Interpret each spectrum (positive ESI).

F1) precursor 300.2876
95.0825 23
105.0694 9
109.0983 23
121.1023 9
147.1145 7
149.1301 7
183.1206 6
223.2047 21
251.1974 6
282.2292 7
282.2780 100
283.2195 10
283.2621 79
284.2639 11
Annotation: Mass differences fit NH3 to 283.2621, H2O to 282.2780. Fragment formulas: 283.2621 C18H35O2+, 282.2780 C18H36NO+. Tentatively Palmitoylethanolamide, CCCCCCCCCCCCCCCC(=O)NCCO or a related isomer (C18H37NO2, [M+H]+). Retention time: 6.8 min.
Structure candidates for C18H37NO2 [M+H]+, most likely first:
- Palmitoylethanolamide, CCCCCCCCCCCCCCCC(=O)NCCO, p=0.38
- none of these, p=0.62

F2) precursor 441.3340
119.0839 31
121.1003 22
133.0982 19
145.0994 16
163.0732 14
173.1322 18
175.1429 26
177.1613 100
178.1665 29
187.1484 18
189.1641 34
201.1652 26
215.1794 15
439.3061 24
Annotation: Assigned ions: 189.1641 C14H21+, 177.1613 C13H21+, 119.0839 C9H11+. Best ion formula, uncertain: C29H45O3+. Retention time: 6.9 min.

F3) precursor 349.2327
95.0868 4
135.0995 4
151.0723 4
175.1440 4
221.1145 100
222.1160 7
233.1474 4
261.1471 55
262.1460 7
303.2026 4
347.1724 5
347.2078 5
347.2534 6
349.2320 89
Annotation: Ion C19H34NaO4+, likely [M+Na]+ of C19H34O4; structure open. This scan alone may not settle the call. Retention time: 7.0 min.

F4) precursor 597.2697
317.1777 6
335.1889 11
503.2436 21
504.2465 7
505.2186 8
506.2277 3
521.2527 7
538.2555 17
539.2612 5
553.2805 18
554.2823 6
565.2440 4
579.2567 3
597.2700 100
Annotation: Mass differences fit H2O to 579.2567, CH4O to 565.2440, CO2 to 553.2805. Best ion formula, uncertain: C34H37N4O6+. Class: Tetrapyrroles and derivatives. Retention time: 7.0 min.
Structure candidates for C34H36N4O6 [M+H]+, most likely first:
- C=Cc1c2[nH]c(c1C)C=C1NC(C3=c4[nH]c(c(C)c4C(=O)C3C(=O)O)=Cc3[nH]c(c(=CO)c3CC)=C2)C(CCC(=O)O)C1C, p=0.10
- CCc1c(C=O)c2[nH]c1=Cc1[nH]c3c(c1C)C(=O)C(C(=O)OC)C3=C1NC(=Cc3[nH]c(c(C)c3C)C=2)C(C)C1CCC(=O)O, p=0.04
- none of these, p=0.86

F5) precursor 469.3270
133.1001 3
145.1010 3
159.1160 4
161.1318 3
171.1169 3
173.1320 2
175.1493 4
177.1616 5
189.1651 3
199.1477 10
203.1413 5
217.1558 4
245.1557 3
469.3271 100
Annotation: Best ion formula, uncertain: C30H45O4+. Retention time: 7.4 min.

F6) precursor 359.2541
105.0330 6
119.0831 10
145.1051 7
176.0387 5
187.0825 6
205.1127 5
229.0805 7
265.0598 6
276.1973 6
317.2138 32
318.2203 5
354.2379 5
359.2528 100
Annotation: Best ion formula, uncertain: C21H36NaO3+. This scan alone may not settle the call. Retention time: 7.5 min.

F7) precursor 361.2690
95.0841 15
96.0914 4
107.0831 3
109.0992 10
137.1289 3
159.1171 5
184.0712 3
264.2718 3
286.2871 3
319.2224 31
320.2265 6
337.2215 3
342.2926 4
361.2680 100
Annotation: Mass differences fit C3H6 to 319.2224. Candidate ion formulas, none certain: C18H37N2O5+ 0.22. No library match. Retention time: 7.7 min.

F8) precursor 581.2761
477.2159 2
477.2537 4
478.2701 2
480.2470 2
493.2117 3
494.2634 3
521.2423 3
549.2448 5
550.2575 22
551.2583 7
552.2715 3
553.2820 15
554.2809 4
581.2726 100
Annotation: Mass differences fit CO to 553.2820, CH4O to 549.2448. Ion C34H37N4O5+, likely [M+H]+ of C34H36N4O5; structure open. Class: Tetrapyrroles and derivatives. This scan alone may not settle the call. Retention time: 7.8 min.
Structure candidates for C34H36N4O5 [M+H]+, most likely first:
- C=CC1=C(C)c2cc3nc(c4c5[nH]c(cc6[nH]c(cc1n2)C(C)C6CC)c(C)c5C(=O)OC4=O)C(CCC(=O)OC)C3C, p=0.21
- C=Cc1c2[nH]c(c1C)C=C1NC(=C3CC(=O)OC(=O)c4c3[nH]c(c4C)C=c3[nH]c(c(C)c3CC)=C2)C(CCC(=O)O)C1C, p=0.09
- C=Cc1c2[nH]c(c1C)C=C1NC(=C3c4[nH]c(c(C)c4C(=O)C3C(=O)O)C=c3[nH]c(c(C)c3CC)=C2)C(CCC(=O)O)C1C, p=0.03
- none of these, p=0.67

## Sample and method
Source given for the study: animalia
Mass spectrometer: maXis
Preparation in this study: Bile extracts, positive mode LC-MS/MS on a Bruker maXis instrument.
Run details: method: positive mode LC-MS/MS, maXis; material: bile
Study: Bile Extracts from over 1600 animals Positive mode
